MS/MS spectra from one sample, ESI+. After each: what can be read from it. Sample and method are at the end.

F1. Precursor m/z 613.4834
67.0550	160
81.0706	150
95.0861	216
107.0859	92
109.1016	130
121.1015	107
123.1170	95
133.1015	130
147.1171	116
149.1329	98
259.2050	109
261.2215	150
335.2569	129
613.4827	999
C39H65O5+; most likely C39H64O5 as [M+H]+. No structure assigned. Estimated probability 0.84. Elutes at 6.1 min.
Peak formulas, by exact mass: 613.4827 C39H65O5+ (precursor); 261.2215 C18H29O+; 259.2050 C18H27O+; 149.1329 C11H17+; 147.1171 C11H15+; 133.1015 C10H13+; 123.1170 C9H15+; 121.1015 C9H13+; 109.1016 C8H13+; 107.0859 C8H11+; 95.0861 C7H11+; 81.0706 C6H9+; 67.0550 C5H7+

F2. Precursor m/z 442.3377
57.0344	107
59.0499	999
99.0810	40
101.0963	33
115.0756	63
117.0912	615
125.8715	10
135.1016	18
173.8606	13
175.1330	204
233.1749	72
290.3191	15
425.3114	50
Likely PPG (7), CC(O)COC(C)COC(C)COC(C)COC(C)COC(C)COC(C)CO (C21H44O8, [M+NH4]+). Class: Organooxygen compounds. Estimated probability 0.86. Elutes at 6.3 min.
Chance of each structure for C21H44O8 [M+NH4]+: 0.86 PPG (7), CC(O)COC(C)COC(C)COC(C)COC(C)COC(C)COC(C)CO; 0.03 CC(O)COCC(C)OCC(C)OCC(C)OCC(C)OCC(C)OCC(C)O; 0.11 other
Peak formulas, by exact mass: 425.3114 C21H45O8+ (NH3 lost); 233.1749 C12H25O4+; 175.1330 C9H19O3+; 117.0912 C6H13O2+; 115.0756 C6H11O2+; 99.0810 C6H11O+; 59.0499 C3H7O+; 57.0344 C3H5O+

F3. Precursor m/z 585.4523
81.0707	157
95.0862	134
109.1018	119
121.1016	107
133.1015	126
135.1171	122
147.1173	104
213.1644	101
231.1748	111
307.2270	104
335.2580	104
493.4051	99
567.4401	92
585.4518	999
Ion formula probably C37H61O5+. Elutes at 6.0 min.
Peak formulas, by exact mass: 585.4518 C37H61O5+ (precursor); 567.4401 C37H59O4+ (H2O lost); 493.4051 C34H53O2+ (C3H8O3 lost); 335.2580 C21H35O3+; 307.2270 C19H31O3+; 231.1748 C16H23O+; 213.1644 C16H21+; 147.1173 C11H15+; 135.1171 C10H15+; 133.1015 C10H13+; 121.1016 C9H13+; 109.1018 C8H13+; 95.0862 C7H11+; 81.0707 C6H9+

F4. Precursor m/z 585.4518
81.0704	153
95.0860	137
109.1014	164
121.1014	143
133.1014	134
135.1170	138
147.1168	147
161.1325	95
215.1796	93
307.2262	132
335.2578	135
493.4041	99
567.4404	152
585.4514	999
C37H61O5+; most likely C37H60O5 as [M+H]+. No structure assigned. Estimated probability 0.72. Elutes at 6.3 min.
Peak formulas, by exact mass: 585.4514 C37H61O5+ (precursor); 567.4404 C37H59O4+ (H2O lost); 493.4041 C34H53O2+ (C3H8O3 lost); 335.2578 C21H35O3+; 307.2262 C19H31O3+; 215.1796 C16H23+; 161.1325 C12H17+; 147.1168 C11H15+; 135.1170 C10H15+; 133.1014 C10H13+; 121.1014 C9H13+; 109.1014 C8H13+; 95.0860 C7H11+; 81.0704 C6H9+

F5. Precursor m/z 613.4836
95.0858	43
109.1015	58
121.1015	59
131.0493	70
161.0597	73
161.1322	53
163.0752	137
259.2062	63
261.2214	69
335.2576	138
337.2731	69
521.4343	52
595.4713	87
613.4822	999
C39H65O5+; most likely C39H64O5 as [M+H]+. No structure assigned. Class: Glycerolipids. Estimated probability 0.94. Elutes at 6.1 min.
Peak formulas, by exact mass: 613.4822 C39H65O5+ (precursor); 595.4713 C39H63O4+ (H2O lost); 335.2576 C21H35O3+; 261.2214 C18H29O+; 259.2062 C18H27O+; 163.0752 C10H11O2+; 161.1322 C12H17+; 161.0597 C10H9O2+; 131.0493 C9H7O+; 121.1015 C9H13+; 109.1015 C8H13+; 95.0858 C7H11+

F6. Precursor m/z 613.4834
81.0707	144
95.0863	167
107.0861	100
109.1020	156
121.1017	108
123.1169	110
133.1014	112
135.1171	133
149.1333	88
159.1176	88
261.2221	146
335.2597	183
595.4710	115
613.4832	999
Composition C39H65O5+; not identified further. Class: Glycerolipids. Estimated probability 1.00. Elutes at 6.1 min.
Peak formulas, by exact mass: 613.4832 C39H65O5+ (precursor); 261.2221 C18H29O+; 159.1176 C12H15+; 149.1333 C11H17+; 135.1171 C10H15+; 133.1014 C10H13+; 123.1169 C9H15+; 121.1017 C9H13+; 109.1020 C8H13+; 107.0861 C8H11+; 95.0863 C7H11+; 81.0707 C6H9+

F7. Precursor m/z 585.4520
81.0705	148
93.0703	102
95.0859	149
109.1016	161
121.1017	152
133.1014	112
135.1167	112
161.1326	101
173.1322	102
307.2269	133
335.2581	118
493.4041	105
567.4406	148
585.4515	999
Ion formula probably C37H61O5+. Elutes at 6.3 min.
Peak formulas, by exact mass: 585.4515 C37H61O5+ (precursor); 567.4406 C37H59O4+ (H2O lost); 493.4041 C34H53O2+ (C3H8O3 lost); 335.2581 C21H35O3+; 307.2269 C19H31O3+; 173.1322 C13H17+; 161.1326 C12H17+; 135.1167 C10H15+; 133.1014 C10H13+; 121.1017 C9H13+; 109.1016 C8H13+; 95.0859 C7H11+; 93.0703 C7H9+; 81.0705 C6H9+

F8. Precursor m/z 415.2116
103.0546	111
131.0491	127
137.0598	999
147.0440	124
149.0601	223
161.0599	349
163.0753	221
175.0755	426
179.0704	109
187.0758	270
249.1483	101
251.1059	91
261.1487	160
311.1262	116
C24H31O6+; most likely C24H30O6 as [M+H]+. No structure assigned. Estimated probability 0.71. Elutes at 6.3 min.
Chance of each structure for C24H30O6 [M+H]+: 0.13 CCCCOCC=Cc1cc(OC)c2c(c1)C(CO)C(c1ccc(O)c(OC)c1)O2; 0.87 other
Peak formulas, by exact mass: 261.1487 C16H21O3+; 249.1483 C15H21O3+; 187.0758 C12H11O2+; 179.0704 C10H11O3+; 175.0755 C11H11O2+; 163.0753 C10H11O2+; 161.0599 C10H9O2+; 149.0601 C9H9O2+; 147.0440 C9H7O2+; 137.0598 C8H9O2+; 131.0491 C9H7O+; 103.0546 C8H7+

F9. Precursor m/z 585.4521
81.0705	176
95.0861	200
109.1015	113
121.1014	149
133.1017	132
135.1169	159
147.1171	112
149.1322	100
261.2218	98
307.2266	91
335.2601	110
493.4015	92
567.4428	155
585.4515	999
Ion formula probably C37H61O5+. Elutes at 6.1 min.
Peak formulas, by exact mass: 585.4515 C37H61O5+ (precursor); 567.4428 C37H59O4+ (H2O lost); 307.2266 C19H31O3+; 261.2218 C18H29O+; 149.1322 C11H17+; 147.1171 C11H15+; 135.1169 C10H15+; 133.1017 C10H13+; 121.1014 C9H13+; 109.1015 C8H13+; 95.0861 C7H11+; 81.0705 C6H9+

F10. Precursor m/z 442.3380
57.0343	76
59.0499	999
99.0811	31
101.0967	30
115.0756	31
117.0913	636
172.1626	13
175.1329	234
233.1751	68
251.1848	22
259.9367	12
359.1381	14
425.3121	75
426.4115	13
Likely PPG (7), CC(O)COC(C)COC(C)COC(C)COC(C)COC(C)COC(C)CO (C21H44O8, [M+NH4]+). Class: Organooxygen compounds. Estimated probability 0.86. Elutes at 6.1 min.
Chance of each structure for C21H44O8 [M+NH4]+: 0.86 PPG (7), CC(O)COC(C)COC(C)COC(C)COC(C)COC(C)COC(C)CO; 0.03 CC(O)COCC(C)OCC(C)OCC(C)OCC(C)OCC(C)OCC(C)O; 0.11 other
Peak formulas, by exact mass: 425.3121 C21H45O8+ (NH3 lost); 233.1751 C12H25O4+; 175.1329 C9H19O3+; 117.0913 C6H13O2+; 59.0499 C3H7O+; 57.0343 C3H5O+

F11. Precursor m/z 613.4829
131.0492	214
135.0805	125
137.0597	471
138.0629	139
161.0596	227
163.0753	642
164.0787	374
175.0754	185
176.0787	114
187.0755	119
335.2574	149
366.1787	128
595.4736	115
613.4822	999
C39H65O5+; most likely C39H64O5 as [M+H]+. No structure assigned. Class: Glycerolipids. Estimated probability 0.93. Elutes at 6.2 min.
Peak formulas, by exact mass: 613.4822 C39H65O5+ (precursor); 595.4736 C39H63O4+ (H2O lost); 187.0755 C12H11O2+; 175.0754 C11H11O2+; 163.0753 C10H11O2+; 161.0596 C10H9O2+; 137.0597 C8H9O2+; 135.0805 C9H11O+; 131.0492 C9H7O+

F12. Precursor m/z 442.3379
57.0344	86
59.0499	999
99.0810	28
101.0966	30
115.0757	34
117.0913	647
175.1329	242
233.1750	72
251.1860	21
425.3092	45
Likely PPG (7), CC(O)COC(C)COC(C)COC(C)COC(C)COC(C)COC(C)CO (C21H44O8, [M+NH4]+). Class: Organooxygen compounds. Estimated probability 0.86. Elutes at 6.2 min.
Chance of each structure for C21H44O8 [M+NH4]+: 0.86 PPG (7), CC(O)COC(C)COC(C)COC(C)COC(C)COC(C)COC(C)CO; 0.03 CC(O)COCC(C)OCC(C)OCC(C)OCC(C)OCC(C)OCC(C)O; 0.11 other
Peak formulas, by exact mass: 233.1750 C12H25O4+; 175.1329 C9H19O3+; 117.0913 C6H13O2+; 59.0499 C3H7O+; 57.0344 C3H5O+

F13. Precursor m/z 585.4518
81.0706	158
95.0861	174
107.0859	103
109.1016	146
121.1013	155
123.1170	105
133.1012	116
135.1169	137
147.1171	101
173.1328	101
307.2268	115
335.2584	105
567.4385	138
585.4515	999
Ion formula probably C37H61O5+. Elutes at 6.3 min.
Peak formulas, by exact mass: 585.4515 C37H61O5+ (precursor); 335.2584 C21H35O3+; 307.2268 C19H31O3+; 173.1328 C13H17+; 147.1171 C11H15+; 135.1169 C10H15+; 133.1012 C10H13+; 123.1170 C9H15+; 121.1013 C9H13+; 109.1016 C8H13+; 107.0859 C8H11+; 95.0861 C7H11+; 81.0706 C6H9+

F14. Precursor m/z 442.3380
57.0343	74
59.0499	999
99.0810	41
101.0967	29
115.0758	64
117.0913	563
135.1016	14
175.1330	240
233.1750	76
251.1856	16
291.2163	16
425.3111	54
Likely PPG (7), CC(O)COC(C)COC(C)COC(C)COC(C)COC(C)COC(C)CO (C21H44O8, [M+NH4]+). Class: Organooxygen compounds. Estimated probability 0.86. Elutes at 6.2 min.
Chance of each structure for C21H44O8 [M+NH4]+: 0.86 PPG (7), CC(O)COC(C)COC(C)COC(C)COC(C)COC(C)COC(C)CO; 0.03 CC(O)COCC(C)OCC(C)OCC(C)OCC(C)OCC(C)OCC(C)O; 0.11 other
Peak formulas, by exact mass: 425.3111 C21H45O8+ (NH3 lost); 233.1750 C12H25O4+; 175.1330 C9H19O3+; 117.0913 C6H13O2+; 115.0758 C6H11O2+; 99.0810 C6H11O+; 59.0499 C3H7O+; 57.0343 C3H5O+

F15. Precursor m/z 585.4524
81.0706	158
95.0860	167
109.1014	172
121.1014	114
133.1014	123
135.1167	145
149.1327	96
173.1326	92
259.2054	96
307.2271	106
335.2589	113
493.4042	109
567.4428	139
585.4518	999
Ion formula probably C37H61O5+. Elutes at 6.0 min.
Peak formulas, by exact mass: 585.4518 C37H61O5+ (precursor); 567.4428 C37H59O4+ (H2O lost); 493.4042 C34H53O2+ (C3H8O3 lost); 335.2589 C21H35O3+; 307.2271 C19H31O3+; 259.2054 C18H27O+; 173.1326 C13H17+; 149.1327 C11H17+; 135.1167 C10H15+; 133.1014 C10H13+; 121.1014 C9H13+; 109.1014 C8H13+; 95.0860 C7H11+; 81.0706 C6H9+

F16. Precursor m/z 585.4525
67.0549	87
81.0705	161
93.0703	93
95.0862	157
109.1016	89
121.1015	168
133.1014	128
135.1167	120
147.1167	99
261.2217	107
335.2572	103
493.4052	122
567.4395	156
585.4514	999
Ion formula probably C37H61O5+. Elutes at 6.1 min.
Peak formulas, by exact mass: 585.4514 C37H61O5+ (precursor); 493.4052 C34H53O2+ (C3H8O3 lost); 261.2217 C18H29O+; 147.1167 C11H15+; 135.1167 C10H15+; 133.1014 C10H13+; 121.1015 C9H13+; 109.1016 C8H13+; 95.0862 C7H11+; 93.0703 C7H9+; 81.0705 C6H9+; 67.0549 C5H7+

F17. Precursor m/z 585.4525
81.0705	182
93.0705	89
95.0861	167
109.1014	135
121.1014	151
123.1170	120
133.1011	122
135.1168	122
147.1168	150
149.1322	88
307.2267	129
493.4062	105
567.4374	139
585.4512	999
Ion formula probably C37H61O5+. Elutes at 6.0 min.
Peak formulas, by exact mass: 585.4512 C37H61O5+ (precursor); 493.4062 C34H53O2+ (C3H8O3 lost); 307.2267 C19H31O3+; 149.1322 C11H17+; 147.1168 C11H15+; 135.1168 C10H15+; 133.1011 C10H13+; 123.1170 C9H15+; 121.1014 C9H13+; 109.1014 C8H13+; 95.0861 C7H11+; 93.0705 C7H9+; 81.0705 C6H9+

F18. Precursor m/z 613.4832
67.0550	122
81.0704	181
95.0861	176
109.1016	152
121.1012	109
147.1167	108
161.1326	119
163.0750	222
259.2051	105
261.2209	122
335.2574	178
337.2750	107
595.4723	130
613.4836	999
C39H65O5+; most likely C39H64O5 as [M+H]+. No structure assigned. Class: Glycerolipids. Estimated probability 0.84. Elutes at 6.2 min.
Peak formulas, by exact mass: 613.4836 C39H65O5+ (precursor); 595.4723 C39H63O4+ (H2O lost); 337.2750 C21H37O3+; 261.2209 C18H29O+; 259.2051 C18H27O+; 163.0750 C10H11O2+; 161.1326 C12H17+; 147.1167 C11H15+; 121.1012 C9H13+; 109.1016 C8H13+; 95.0861 C7H11+; 81.0704 C6H9+; 67.0550 C5H7+

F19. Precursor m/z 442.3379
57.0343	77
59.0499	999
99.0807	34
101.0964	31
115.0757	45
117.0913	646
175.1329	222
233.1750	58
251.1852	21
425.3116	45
Likely PPG (7), CC(O)COC(C)COC(C)COC(C)COC(C)COC(C)COC(C)CO (C21H44O8, [M+NH4]+). Class: Organooxygen compounds. Estimated probability 0.86. Elutes at 6.2 min.
Chance of each structure for C21H44O8 [M+NH4]+: 0.86 PPG (7), CC(O)COC(C)COC(C)COC(C)COC(C)COC(C)COC(C)CO; 0.03 CC(O)COCC(C)OCC(C)OCC(C)OCC(C)OCC(C)OCC(C)O; 0.11 other
Peak formulas, by exact mass: 425.3116 C21H45O8+ (NH3 lost); 233.1750 C12H25O4+; 175.1329 C9H19O3+; 117.0913 C6H13O2+; 115.0757 C6H11O2+; 59.0499 C3H7O+; 57.0343 C3H5O+

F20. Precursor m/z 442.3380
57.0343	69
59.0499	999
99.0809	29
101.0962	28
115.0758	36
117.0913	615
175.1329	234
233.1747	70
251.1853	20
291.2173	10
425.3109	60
Likely PPG (7), CC(O)COC(C)COC(C)COC(C)COC(C)COC(C)COC(C)CO (C21H44O8, [M+NH4]+). Class: Organooxygen compounds. Estimated probability 0.86. Elutes at 6.2 min.
Chance of each structure for C21H44O8 [M+NH4]+: 0.86 PPG (7), CC(O)COC(C)COC(C)COC(C)COC(C)COC(C)COC(C)CO; 0.03 CC(O)COCC(C)OCC(C)OCC(C)OCC(C)OCC(C)OCC(C)O; 0.11 other
Peak formulas, by exact mass: 425.3109 C21H45O8+ (NH3 lost); 233.1747 C12H25O4+; 175.1329 C9H19O3+; 117.0913 C6H13O2+; 59.0499 C3H7O+; 57.0343 C3H5O+

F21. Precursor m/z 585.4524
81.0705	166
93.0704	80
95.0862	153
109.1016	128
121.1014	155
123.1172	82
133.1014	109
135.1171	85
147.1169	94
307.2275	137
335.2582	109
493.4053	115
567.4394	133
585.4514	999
Ion formula probably C37H61O5+. Elutes at 6.1 min.
Peak formulas, by exact mass: 585.4514 C37H61O5+ (precursor); 493.4053 C34H53O2+ (C3H8O3 lost); 335.2582 C21H35O3+; 307.2275 C19H31O3+; 147.1169 C11H15+; 135.1171 C10H15+; 133.1014 C10H13+; 123.1172 C9H15+; 121.1014 C9H13+; 109.1016 C8H13+; 95.0862 C7H11+; 93.0704 C7H9+; 81.0705 C6H9+

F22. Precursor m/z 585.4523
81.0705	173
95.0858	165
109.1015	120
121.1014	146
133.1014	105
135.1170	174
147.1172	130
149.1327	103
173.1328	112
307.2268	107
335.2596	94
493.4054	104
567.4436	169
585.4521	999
Ion formula probably C37H61O5+. Elutes at 6.1 min.
Peak formulas, by exact mass: 585.4521 C37H61O5+ (precursor); 493.4054 C34H53O2+ (C3H8O3 lost); 307.2268 C19H31O3+; 173.1328 C13H17+; 149.1327 C11H17+; 147.1172 C11H15+; 135.1170 C10H15+; 133.1014 C10H13+; 121.1014 C9H13+; 109.1015 C8H13+; 95.0858 C7H11+; 81.0705 C6H9+

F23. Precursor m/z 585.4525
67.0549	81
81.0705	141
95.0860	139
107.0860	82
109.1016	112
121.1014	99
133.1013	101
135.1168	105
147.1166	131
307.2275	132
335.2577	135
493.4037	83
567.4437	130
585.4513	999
Ion formula probably C37H61O5+. Elutes at 6.0 min.
Peak formulas, by exact mass: 585.4513 C37H61O5+ (precursor); 493.4037 C34H53O2+ (C3H8O3 lost); 335.2577 C21H35O3+; 307.2275 C19H31O3+; 147.1166 C11H15+; 135.1168 C10H15+; 133.1013 C10H13+; 121.1014 C9H13+; 109.1016 C8H13+; 107.0860 C8H11+; 95.0860 C7H11+; 81.0705 C6H9+; 67.0549 C5H7+

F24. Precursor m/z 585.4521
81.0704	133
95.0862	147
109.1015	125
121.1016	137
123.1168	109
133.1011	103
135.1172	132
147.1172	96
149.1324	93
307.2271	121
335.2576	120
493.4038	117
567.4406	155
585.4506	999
Ion formula probably C37H61O5+. Elutes at 6.2 min.
Peak formulas, by exact mass: 585.4506 C37H61O5+ (precursor); 567.4406 C37H59O4+ (H2O lost); 493.4038 C34H53O2+ (C3H8O3 lost); 335.2576 C21H35O3+; 307.2271 C19H31O3+; 149.1324 C11H17+; 147.1172 C11H15+; 135.1172 C10H15+; 133.1011 C10H13+; 123.1168 C9H15+; 121.1016 C9H13+; 109.1015 C8H13+; 95.0862 C7H11+; 81.0704 C6H9+

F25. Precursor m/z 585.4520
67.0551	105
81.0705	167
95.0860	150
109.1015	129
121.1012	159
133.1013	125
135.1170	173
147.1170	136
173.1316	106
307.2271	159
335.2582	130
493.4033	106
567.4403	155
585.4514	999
Ion formula probably C37H61O5+. Elutes at 6.2 min.
Peak formulas, by exact mass: 585.4514 C37H61O5+ (precursor); 567.4403 C37H59O4+ (H2O lost); 493.4033 C34H53O2+ (C3H8O3 lost); 335.2582 C21H35O3+; 307.2271 C19H31O3+; 147.1170 C11H15+; 135.1170 C10H15+; 133.1013 C10H13+; 121.1012 C9H13+; 109.1015 C8H13+; 95.0860 C7H11+; 81.0705 C6H9+; 67.0551 C5H7+

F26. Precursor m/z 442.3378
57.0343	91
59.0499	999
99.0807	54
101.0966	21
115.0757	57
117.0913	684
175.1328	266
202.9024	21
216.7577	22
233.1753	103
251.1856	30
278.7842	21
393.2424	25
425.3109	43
Likely PPG (7), CC(O)COC(C)COC(C)COC(C)COC(C)COC(C)COC(C)CO (C21H44O8, [M+NH4]+). Class: Organooxygen compounds. Estimated probability 0.86. Elutes at 6.3 min.
Chance of each structure for C21H44O8 [M+NH4]+: 0.86 PPG (7), CC(O)COC(C)COC(C)COC(C)COC(C)COC(C)COC(C)CO; 0.03 CC(O)COCC(C)OCC(C)OCC(C)OCC(C)OCC(C)OCC(C)O; 0.11 other
Peak formulas, by exact mass: 425.3109 C21H45O8+ (NH3 lost); 233.1753 C12H25O4+; 175.1328 C9H19O3+; 117.0913 C6H13O2+; 115.0757 C6H11O2+; 99.0807 C6H11O+; 59.0499 C3H7O+; 57.0343 C3H5O+

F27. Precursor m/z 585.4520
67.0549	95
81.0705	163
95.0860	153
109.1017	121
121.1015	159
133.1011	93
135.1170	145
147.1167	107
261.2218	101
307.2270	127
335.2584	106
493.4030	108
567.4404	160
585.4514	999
Ion formula probably C37H61O5+. Elutes at 6.3 min.
Peak formulas, by exact mass: 585.4514 C37H61O5+ (precursor); 567.4404 C37H59O4+ (H2O lost); 335.2584 C21H35O3+; 307.2270 C19H31O3+; 261.2218 C18H29O+; 147.1167 C11H15+; 135.1170 C10H15+; 133.1011 C10H13+; 121.1015 C9H13+; 109.1017 C8H13+; 95.0860 C7H11+; 81.0705 C6H9+; 67.0549 C5H7+

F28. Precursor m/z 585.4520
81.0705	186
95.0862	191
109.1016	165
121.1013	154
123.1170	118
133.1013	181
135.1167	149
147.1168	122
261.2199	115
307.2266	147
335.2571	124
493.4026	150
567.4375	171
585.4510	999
Ion formula probably C37H61O5+. Elutes at 6.2 min.
Peak formulas, by exact mass: 585.4510 C37H61O5+ (precursor); 307.2266 C19H31O3+; 147.1168 C11H15+; 135.1167 C10H15+; 133.1013 C10H13+; 123.1170 C9H15+; 121.1013 C9H13+; 109.1016 C8H13+; 95.0862 C7H11+; 81.0705 C6H9+

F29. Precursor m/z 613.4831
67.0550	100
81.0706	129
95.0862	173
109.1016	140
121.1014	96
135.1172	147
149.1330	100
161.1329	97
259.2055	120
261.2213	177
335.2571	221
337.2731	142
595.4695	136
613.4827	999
Composition C39H65O5+; not identified further. Class: Glycerolipids. Estimated probability 1.00. Elutes at 6.3 min.
Peak formulas, by exact mass: 613.4827 C39H65O5+ (precursor); 261.2213 C18H29O+; 259.2055 C18H27O+; 161.1329 C12H17+; 149.1330 C11H17+; 135.1172 C10H15+; 121.1014 C9H13+; 109.1016 C8H13+; 95.0862 C7H11+; 81.0706 C6H9+; 67.0550 C5H7+

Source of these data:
Source: Ficus benghalensis
Mass spectrometer: Orbitrap Fusion
Sample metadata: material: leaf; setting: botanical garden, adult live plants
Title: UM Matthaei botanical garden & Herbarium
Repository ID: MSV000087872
